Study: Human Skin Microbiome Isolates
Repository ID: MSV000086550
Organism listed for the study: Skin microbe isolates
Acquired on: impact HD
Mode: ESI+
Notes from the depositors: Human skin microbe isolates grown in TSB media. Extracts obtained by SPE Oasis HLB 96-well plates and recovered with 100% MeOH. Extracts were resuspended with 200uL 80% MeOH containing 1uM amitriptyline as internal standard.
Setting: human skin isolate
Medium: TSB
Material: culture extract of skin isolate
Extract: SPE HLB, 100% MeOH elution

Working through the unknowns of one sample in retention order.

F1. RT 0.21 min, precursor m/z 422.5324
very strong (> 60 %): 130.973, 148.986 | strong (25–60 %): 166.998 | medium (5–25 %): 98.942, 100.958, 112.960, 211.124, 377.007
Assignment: Likely inorganic or metal-containing ion. Confidence 0.80.

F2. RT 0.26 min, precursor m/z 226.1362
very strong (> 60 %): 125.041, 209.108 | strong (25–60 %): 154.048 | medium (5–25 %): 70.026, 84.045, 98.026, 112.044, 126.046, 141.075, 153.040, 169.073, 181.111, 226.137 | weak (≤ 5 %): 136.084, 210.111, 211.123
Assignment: C14H16N3+; most likely C14H15N3 as [M+H]+. No structure assigned. Some main peaks are unassigned, so the spectrum may be mixed.

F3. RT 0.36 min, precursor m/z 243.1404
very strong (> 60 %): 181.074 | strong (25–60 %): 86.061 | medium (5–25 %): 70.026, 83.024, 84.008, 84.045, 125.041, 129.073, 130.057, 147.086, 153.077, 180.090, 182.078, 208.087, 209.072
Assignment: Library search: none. No confident formula.

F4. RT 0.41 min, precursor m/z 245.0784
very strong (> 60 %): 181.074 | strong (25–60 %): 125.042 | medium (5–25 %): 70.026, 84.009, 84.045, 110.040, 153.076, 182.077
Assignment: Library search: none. No confident formula. Small ions: 153.076 C5H13O5+, 84.045 C4H6NO+.

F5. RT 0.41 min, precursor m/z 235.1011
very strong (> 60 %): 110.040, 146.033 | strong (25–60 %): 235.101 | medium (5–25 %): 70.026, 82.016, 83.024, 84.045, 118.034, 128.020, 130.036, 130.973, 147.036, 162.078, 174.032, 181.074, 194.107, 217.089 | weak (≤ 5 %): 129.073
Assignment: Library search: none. No confident formula.

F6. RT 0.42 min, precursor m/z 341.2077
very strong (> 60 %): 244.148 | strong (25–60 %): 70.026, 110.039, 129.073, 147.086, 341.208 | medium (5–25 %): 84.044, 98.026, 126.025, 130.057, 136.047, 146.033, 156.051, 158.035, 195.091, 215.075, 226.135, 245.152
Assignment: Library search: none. No confident formula. Small ions: 84.044 C4H6NO+. Possible markers: 84.044 (glutamate or glutamine fragment).

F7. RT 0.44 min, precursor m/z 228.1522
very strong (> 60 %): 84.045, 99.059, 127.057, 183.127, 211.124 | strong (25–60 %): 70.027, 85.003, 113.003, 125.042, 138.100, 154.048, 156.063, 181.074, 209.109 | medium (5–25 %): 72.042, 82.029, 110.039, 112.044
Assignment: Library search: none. No confident formula. Neutral losses: NH3 to 211.124.

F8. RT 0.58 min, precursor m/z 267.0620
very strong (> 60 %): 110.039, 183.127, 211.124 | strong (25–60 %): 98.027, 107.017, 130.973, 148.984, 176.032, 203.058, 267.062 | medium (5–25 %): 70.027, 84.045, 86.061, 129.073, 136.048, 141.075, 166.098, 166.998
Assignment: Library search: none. No confident formula. Small ions: 84.045 C4H6NO+. Possible markers: 84.045 (glutamate or glutamine fragment).

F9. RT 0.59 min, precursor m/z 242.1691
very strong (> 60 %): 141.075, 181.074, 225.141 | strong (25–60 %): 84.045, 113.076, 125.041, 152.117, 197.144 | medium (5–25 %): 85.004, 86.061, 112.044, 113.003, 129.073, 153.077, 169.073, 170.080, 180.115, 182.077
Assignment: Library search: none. No confident formula. Neutral losses: NH3 to 225.141.

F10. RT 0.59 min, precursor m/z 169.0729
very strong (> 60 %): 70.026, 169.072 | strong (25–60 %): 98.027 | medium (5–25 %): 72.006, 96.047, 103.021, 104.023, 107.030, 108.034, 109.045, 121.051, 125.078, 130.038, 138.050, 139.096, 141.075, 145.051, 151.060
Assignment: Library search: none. No confident formula. Small ions: 121.051 C5H5N4+.

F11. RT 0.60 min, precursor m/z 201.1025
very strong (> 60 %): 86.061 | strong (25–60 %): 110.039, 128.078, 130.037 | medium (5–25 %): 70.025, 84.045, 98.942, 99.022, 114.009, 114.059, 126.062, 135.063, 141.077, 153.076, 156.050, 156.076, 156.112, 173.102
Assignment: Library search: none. No confident formula. Neutral losses: C3H9NO2 to 110.039.

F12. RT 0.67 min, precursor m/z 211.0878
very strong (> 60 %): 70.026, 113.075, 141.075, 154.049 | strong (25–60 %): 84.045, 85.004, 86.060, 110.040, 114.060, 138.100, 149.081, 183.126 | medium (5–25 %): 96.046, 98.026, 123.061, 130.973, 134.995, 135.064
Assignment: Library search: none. No confident formula. Small ions: 149.081 C6H13O4+, 86.060 C4H8NO+.

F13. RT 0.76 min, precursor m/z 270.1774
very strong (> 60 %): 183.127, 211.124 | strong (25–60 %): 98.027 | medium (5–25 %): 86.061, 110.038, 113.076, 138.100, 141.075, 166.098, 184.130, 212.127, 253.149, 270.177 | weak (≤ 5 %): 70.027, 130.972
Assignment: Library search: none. No confident formula. Small ions: 86.061 C4H8NO+.

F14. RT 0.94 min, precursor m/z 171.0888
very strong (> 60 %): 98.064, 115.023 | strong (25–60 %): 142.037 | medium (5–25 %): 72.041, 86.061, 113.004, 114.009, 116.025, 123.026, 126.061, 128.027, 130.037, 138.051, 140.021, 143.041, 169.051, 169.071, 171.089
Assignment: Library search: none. No confident formula.

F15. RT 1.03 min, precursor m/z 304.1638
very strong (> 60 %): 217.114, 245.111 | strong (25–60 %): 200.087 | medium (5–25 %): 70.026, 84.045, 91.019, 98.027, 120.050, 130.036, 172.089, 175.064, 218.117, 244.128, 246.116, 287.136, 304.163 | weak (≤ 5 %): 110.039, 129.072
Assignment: Reads as magnesium adduct ion (MgC14H29O3Cl+). A better scan would help confirm this. Confidence 0.76.
